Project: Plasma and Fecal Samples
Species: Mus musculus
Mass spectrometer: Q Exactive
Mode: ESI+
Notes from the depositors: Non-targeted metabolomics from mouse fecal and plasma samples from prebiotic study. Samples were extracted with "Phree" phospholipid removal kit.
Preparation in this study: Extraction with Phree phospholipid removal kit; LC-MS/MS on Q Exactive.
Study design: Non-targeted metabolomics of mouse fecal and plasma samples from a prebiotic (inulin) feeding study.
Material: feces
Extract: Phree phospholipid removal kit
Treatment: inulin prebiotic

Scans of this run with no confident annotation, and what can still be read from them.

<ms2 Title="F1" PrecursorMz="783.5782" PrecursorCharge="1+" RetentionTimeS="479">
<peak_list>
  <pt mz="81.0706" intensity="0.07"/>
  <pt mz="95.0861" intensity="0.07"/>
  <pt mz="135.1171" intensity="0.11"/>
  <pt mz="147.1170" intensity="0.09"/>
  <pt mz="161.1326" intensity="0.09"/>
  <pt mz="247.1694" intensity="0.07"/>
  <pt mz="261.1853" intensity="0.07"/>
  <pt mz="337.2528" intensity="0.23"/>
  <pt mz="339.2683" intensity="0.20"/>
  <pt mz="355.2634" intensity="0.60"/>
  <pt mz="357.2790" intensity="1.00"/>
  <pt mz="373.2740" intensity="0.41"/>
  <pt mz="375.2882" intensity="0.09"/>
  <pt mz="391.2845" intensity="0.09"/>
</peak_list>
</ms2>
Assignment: Tentatively CC(CCC(=O)O)C1CCC2C3C(O)CC4CC(OC(=O)CCC(C)C5CCC6C7C(O)CC8CC(O)CCC8(C)C7CC(O)C56C)CCC4(C)C3CCC12C or a related isomer (C48H78O8, [M+H]+). Estimated probability 0.51.
Assigned peaks: 391.2845 = C24H39O4+ | 373.2740 = C24H37O3+ | 357.2790 = C24H37O2+ | 355.2634 = C24H35O2+ | 339.2683 = C24H35O+ | 337.2528 = C24H33O+ | 261.1853 = C17H25O2+ | 247.1694 = C16H23O2+ | 161.1326 = C12H17+ | 147.1170 = C11H15+ | 135.1171 = C10H15+ | 95.0861 = C7H11+ | 81.0706 = C6H9+
Structure candidates for C48H78O8 [M+H]+, most likely first: CC(CCC(=O)O)C1CCC2C3C(O)CC4CC(OC(=O)CCC(C)C5CCC6C7C(O)CC8CC(O)CCC8(C)C7CC(O)C56C)CCC4(C)C3CCC12C 0.20 | CC(CCC(=O)OC1CCC2(C)C(C1)CC(O)C1C2CC(O)C2(C)C(C(C)CCC(=O)O)CCC12)C1CCC2C3CCC4CC(O)CCC4(C)C3CC(O)C12C 0.10 | CC(CCC(=O)OC1CCC2(C)C(C1)CC(O)C1C2CC(O)C2(C)C(C(C)CCC(=O)O)CCC12)C1CCC2C3C(O)CC4CC(O)CCC4(C)C3CCC12C 0.07 | other 0.63

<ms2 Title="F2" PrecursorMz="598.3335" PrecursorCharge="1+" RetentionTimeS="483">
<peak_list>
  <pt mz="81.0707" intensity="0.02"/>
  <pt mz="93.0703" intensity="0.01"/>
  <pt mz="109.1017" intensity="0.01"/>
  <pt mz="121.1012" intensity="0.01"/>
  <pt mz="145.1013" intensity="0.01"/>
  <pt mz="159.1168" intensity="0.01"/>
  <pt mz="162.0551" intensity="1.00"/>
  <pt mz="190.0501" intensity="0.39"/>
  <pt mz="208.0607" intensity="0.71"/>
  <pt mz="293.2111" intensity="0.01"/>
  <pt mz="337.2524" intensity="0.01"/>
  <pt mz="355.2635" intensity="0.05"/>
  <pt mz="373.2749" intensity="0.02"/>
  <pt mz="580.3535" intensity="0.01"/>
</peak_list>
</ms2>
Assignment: Formula candidates: C27H53NO11P+ (97% of fragment height).

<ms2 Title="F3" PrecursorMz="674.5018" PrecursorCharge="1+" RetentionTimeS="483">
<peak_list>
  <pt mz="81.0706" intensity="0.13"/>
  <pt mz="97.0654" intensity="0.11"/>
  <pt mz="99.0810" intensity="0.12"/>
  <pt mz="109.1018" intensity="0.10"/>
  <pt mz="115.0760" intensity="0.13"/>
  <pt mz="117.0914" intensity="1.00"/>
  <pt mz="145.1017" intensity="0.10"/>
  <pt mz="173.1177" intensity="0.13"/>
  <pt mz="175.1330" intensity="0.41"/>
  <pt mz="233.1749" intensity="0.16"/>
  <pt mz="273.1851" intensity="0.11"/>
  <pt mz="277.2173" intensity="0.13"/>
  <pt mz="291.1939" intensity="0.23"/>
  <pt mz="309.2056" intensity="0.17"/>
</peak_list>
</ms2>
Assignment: [M+NH4]+ of C33H68O12; best candidate, uncertain: PPG (11), CC(O)COC(C)COC(C)COC(C)COC(C)COC(C)COC(C)COC(C)COC(C)COC(C)COC(C)CO. Estimated probability 0.68.
Assigned peaks: 309.2056 = C18H29O4+ | 277.2173 = C18H29O2+ | 273.1851 = C18H25O2+ | 233.1749 = C12H25O4+ | 175.1330 = C9H19O3+ | 173.1177 = C9H17O3+ | 145.1017 = C11H13+ | 117.0914 = C6H13O2+ | 115.0760 = C6H11O2+ | 109.1018 = C8H13+ | 99.0810 = C6H11O+ | 97.0654 = C6H9O+ | 81.0706 = C6H9+
Structure candidates for C33H68O12 [M+NH4]+, most likely first: PPG (11), CC(O)COC(C)COC(C)COC(C)COC(C)COC(C)COC(C)COC(C)COC(C)COC(C)COC(C)CO 0.68 | other 0.32

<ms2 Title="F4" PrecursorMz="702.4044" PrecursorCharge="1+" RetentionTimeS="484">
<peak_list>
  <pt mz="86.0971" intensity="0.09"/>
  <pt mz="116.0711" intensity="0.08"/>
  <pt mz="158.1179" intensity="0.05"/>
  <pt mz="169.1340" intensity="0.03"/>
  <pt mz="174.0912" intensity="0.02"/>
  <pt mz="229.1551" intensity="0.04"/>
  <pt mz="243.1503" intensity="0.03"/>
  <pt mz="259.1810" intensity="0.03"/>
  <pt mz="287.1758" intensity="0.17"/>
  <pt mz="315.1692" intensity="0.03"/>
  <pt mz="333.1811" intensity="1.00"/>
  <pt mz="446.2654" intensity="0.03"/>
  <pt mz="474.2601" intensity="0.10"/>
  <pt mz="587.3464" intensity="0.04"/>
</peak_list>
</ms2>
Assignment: Ion C36H56N5O9+, likely [M+H]+ of C36H55N5O9; structure open. Estimated probability 0.74.
Assigned peaks: 474.2601 = C25H36N3O6+ | 333.1811 = C18H25N2O4+ | 287.1758 = C17H23N2O2+ | 158.1179 = C8H16NO2+ | 116.0711 = C5H10NO2+ | 86.0971 = C5H12N+

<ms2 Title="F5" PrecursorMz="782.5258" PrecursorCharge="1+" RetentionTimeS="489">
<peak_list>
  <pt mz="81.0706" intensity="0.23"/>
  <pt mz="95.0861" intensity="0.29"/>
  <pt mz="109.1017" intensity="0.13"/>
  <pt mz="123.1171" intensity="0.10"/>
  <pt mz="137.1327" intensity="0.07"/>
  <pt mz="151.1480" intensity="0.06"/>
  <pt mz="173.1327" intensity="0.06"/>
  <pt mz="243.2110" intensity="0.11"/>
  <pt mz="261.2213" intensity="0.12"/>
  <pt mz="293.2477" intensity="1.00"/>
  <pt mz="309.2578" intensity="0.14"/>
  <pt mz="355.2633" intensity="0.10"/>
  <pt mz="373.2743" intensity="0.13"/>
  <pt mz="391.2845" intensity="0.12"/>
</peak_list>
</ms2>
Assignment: Fragments with one fitting formula: 173.1327 C13H17+, 151.1480 C11H19+, 137.1327 C10H17+, 123.1171 C9H15+, 109.1017 C8H13+, 95.0861 C7H11+, 81.0706 C6H9+.

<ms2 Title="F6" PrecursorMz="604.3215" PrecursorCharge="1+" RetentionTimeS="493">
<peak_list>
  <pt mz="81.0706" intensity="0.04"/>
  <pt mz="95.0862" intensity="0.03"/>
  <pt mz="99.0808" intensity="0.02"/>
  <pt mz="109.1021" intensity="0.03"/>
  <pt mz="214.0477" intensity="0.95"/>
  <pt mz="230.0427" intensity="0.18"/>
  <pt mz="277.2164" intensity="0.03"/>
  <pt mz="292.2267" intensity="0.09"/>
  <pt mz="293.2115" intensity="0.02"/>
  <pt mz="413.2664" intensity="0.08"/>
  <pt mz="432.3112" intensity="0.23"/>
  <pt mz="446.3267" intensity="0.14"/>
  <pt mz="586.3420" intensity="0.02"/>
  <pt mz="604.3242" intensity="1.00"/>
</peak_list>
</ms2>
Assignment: Ion C34H47NNaO7+, likely [M+Na]+ of C34H47NO7; structure open. This ion alone may not settle the call. Estimated probability 0.79.
Assigned peaks: 604.3242 = C34H47NNaO7+ (precursor) | 413.2664 = C24H38NaO4+ (C10H9NO3 lost) | 230.0427 = C10H9NNaO4+ | 214.0477 = C10H9NNaO3+ | 81.0706 = C6H9+

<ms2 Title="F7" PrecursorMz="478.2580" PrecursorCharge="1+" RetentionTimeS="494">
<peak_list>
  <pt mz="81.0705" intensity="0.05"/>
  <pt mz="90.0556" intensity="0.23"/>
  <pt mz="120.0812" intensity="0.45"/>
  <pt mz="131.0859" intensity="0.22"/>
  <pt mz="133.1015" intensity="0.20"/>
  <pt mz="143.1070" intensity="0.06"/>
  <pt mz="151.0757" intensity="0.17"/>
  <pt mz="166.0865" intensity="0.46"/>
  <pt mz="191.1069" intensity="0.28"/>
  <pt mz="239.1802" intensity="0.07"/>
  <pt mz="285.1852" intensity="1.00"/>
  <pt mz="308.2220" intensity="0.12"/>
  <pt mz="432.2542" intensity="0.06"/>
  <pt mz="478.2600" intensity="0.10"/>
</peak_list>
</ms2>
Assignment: Ion C29H36NO5+, likely [M+H]+ of C29H35NO5; structure open. Estimated probability 0.80.
Assigned peaks: 478.2600 = C29H36NO5+ (precursor) | 432.2542 = C28H34NO3+ (CH2O2 lost) | 308.2220 = C18H30NO3+ (C11H6O2 lost) | 285.1852 = C19H25O2+ (C10H11NO3 lost) | 239.1802 = C18H23+ | 191.1069 = C12H15O2+ | 166.0865 = C9H12NO2+ | 151.0757 = C9H11O2+ | 143.1070 = C8H15O2+ | 133.1015 = C10H13+ | 131.0859 = C10H11+ | 120.0812 = C8H10N+ | 90.0556 = C3H8NO2+ | 81.0705 = C6H9+

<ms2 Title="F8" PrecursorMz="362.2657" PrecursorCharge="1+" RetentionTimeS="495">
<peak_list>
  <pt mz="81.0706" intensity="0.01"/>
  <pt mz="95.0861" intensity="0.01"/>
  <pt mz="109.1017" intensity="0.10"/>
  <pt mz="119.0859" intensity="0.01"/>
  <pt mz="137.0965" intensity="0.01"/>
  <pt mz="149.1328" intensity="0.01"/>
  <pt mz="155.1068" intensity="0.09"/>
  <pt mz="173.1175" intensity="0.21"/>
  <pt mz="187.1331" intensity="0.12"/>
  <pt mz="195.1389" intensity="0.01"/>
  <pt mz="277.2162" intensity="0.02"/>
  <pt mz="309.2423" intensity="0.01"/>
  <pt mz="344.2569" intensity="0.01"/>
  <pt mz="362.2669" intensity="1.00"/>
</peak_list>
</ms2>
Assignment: Formula candidates: C17H36N3O5+ (96% of fragment height). Fragments with one fitting formula: 149.1328 C11H17+, 137.0965 C9H13O+, 119.0859 C9H11+, 109.1017 C8H13+, 95.0861 C7H11+, 81.0706 C6H9+.

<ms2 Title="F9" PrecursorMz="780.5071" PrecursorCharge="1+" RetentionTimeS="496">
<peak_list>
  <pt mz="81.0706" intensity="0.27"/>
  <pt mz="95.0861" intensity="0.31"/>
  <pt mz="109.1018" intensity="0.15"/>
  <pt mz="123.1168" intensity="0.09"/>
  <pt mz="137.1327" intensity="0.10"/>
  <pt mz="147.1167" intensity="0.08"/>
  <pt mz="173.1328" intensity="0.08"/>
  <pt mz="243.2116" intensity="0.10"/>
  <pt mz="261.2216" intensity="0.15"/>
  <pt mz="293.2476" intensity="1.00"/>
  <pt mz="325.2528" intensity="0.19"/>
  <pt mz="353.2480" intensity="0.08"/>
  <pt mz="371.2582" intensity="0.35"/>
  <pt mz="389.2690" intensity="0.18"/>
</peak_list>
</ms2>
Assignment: Fragments with one fitting formula: 173.1328 C13H17+, 147.1167 C11H15+, 137.1327 C10H17+, 123.1168 C9H15+, 109.1018 C8H13+, 95.0861 C7H11+, 81.0706 C6H9+.

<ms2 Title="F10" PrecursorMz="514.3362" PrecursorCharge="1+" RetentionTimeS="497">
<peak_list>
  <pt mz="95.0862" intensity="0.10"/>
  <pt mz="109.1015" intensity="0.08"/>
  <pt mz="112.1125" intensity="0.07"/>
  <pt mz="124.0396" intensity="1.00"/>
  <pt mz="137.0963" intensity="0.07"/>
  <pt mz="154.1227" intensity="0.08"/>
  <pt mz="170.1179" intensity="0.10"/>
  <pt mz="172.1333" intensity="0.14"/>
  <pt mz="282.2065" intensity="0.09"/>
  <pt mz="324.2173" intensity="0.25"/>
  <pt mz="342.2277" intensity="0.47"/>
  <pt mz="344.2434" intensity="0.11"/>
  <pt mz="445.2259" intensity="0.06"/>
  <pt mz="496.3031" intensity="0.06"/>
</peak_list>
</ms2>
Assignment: Fragments with one fitting formula: 170.1179 C9H16NO2+, 137.0963 C9H13O+, 124.0396 C6H6NO2+, 112.1125 C7H14N+, 109.1015 C8H13+, 95.0862 C7H11+.

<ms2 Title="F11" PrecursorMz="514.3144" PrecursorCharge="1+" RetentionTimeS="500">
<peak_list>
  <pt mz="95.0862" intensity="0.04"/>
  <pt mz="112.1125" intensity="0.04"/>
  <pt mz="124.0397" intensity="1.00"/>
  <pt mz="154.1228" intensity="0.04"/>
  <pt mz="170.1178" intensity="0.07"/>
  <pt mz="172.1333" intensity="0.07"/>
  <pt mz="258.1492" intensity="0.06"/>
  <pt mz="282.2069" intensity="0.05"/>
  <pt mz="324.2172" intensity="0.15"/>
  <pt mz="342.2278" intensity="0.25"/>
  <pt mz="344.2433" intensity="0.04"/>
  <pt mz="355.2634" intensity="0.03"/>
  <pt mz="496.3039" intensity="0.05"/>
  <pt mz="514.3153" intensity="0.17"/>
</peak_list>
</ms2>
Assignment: Formula candidates: C30H44NO6+ (96% of fragment height); C28H45NNaO6+ (100% of fragment height). Under C30H44NO6+: main product ions: 342.2278 C18H32NO5+, 324.2172 C18H30NO4+, 282.2069 C16H28NO3+, 258.1492 C16H20NO2+, 172.1333 C9H18NO2+, 170.1178 C9H16NO2+, 154.1228 C9H16NO+, 124.0397 C6H6NO2+, 112.1125 C7H14N+, 95.0862 C7H11+.

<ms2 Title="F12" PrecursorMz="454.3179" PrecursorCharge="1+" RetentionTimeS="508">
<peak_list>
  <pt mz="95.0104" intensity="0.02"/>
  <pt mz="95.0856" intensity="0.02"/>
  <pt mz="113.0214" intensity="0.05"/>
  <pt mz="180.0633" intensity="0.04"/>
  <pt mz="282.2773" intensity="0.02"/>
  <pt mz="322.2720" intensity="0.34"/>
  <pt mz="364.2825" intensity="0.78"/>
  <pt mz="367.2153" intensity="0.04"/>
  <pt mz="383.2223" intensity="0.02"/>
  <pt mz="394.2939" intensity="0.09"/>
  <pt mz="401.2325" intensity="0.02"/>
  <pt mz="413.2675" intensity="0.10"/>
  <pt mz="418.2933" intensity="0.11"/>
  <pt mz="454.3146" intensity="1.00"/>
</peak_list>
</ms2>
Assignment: No confident match or formula.

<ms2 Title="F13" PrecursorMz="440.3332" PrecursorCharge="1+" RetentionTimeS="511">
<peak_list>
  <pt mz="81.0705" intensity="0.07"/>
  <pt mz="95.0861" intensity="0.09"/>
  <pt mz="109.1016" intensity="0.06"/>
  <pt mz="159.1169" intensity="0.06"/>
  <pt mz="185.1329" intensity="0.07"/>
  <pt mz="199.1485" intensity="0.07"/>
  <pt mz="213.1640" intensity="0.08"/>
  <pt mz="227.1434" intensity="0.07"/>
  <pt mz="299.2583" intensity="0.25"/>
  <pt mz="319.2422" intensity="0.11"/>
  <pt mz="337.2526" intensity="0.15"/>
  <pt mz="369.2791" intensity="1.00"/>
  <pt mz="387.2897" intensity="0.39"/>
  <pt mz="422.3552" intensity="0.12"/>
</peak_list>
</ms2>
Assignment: Fragments with one fitting formula: 159.1169 C12H15+, 109.1016 C8H13+, 95.0861 C7H11+, 81.0705 C6H9+.

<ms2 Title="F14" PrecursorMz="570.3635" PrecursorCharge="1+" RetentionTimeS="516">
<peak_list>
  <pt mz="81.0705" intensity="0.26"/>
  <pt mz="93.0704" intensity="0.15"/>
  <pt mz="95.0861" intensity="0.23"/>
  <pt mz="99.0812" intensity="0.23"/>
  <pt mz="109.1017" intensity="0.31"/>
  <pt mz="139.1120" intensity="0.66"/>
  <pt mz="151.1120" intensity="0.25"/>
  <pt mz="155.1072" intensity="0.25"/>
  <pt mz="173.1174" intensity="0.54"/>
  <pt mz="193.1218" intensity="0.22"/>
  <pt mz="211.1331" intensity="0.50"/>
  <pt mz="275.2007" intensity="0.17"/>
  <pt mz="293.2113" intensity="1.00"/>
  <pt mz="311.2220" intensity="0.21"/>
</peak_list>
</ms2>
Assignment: Tentative composition C28H53NNaO9+. This ion alone may not settle the call. Estimated probability 0.59.
Assigned peaks: 311.2220 = C18H31O4+ | 293.2113 = C18H29O3+ | 275.2007 = C18H27O2+ | 211.1331 = C12H19O3+ | 193.1218 = C12H17O2+ | 173.1174 = C9H17O3+ | 155.1072 = C9H15O2+ | 151.1120 = C10H15O+ | 139.1120 = C9H15O+ | 109.1017 = C8H13+ | 99.0812 = C6H11O+ | 95.0861 = C7H11+ | 93.0704 = C7H9+ | 81.0705 = C6H9+

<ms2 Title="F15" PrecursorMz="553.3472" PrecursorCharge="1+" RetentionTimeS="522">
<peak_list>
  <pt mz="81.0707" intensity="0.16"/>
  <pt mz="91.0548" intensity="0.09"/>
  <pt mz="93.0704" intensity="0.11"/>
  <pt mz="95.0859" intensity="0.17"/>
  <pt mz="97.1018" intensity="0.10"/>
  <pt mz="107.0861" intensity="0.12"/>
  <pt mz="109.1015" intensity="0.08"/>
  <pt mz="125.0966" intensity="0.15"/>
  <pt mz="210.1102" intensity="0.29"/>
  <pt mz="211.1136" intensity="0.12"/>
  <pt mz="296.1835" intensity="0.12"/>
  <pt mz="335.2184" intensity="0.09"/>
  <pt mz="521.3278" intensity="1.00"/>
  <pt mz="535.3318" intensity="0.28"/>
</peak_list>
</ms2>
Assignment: Fragments with one fitting formula: 125.0966 C8H13O+, 109.1015 C8H13+, 107.0861 C8H11+, 97.1018 C7H13+, 95.0859 C7H11+, 93.0704 C7H9+, 91.0548 C7H7+, 81.0707 C6H9+.
